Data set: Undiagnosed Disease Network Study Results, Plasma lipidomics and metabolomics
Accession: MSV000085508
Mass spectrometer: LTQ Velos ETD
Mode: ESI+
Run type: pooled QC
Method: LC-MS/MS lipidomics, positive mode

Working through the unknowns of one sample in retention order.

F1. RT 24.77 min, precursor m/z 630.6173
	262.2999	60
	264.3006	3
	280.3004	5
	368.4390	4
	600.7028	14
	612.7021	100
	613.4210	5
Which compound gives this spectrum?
Ion formula C42H80NO2+; adduct and structure open. A better scan would help confirm this. Some main peaks are unassigned, so the spectrum may be mixed.

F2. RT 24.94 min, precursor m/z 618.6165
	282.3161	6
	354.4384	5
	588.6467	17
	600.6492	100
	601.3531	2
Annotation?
Reads as inorganic or metal-containing ion. (p = 0.80)

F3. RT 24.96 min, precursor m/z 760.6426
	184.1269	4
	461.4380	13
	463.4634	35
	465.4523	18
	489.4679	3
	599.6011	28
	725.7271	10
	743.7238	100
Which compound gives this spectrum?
Ion formula C47H86NO6+; adduct and structure open. A better scan would help confirm this. Some main peaks are unassigned, so the spectrum may be mixed.

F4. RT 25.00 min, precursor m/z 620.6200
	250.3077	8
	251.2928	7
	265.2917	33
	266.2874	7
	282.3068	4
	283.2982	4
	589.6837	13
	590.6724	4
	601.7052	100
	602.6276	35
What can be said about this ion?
Reads as inorganic or metal-containing ion. A better scan would help confirm this. (p = 0.78)

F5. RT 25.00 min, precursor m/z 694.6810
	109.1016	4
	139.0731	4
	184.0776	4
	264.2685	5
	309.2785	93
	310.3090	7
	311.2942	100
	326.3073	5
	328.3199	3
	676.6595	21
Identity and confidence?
Formula candidates: C43H88N3O3+ 0.42.

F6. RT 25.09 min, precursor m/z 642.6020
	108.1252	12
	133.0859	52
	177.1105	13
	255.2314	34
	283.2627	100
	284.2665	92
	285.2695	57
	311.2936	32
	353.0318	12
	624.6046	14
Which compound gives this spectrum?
Best ion formula, uncertain: C39H80NO5+.

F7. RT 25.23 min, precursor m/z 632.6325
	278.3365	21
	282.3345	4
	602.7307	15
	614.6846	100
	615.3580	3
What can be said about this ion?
Reads as inorganic or metal-containing ion. (p = 0.80)

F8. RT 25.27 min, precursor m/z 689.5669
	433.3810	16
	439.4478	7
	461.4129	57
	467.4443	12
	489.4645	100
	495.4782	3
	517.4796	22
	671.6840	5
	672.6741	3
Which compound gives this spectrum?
Best ion formula, uncertain: C41H78NaO6+.
Peaks: 517.4796 C31H65O5+ (loss of C10H13NaO) | 467.4443 C30H59O3+
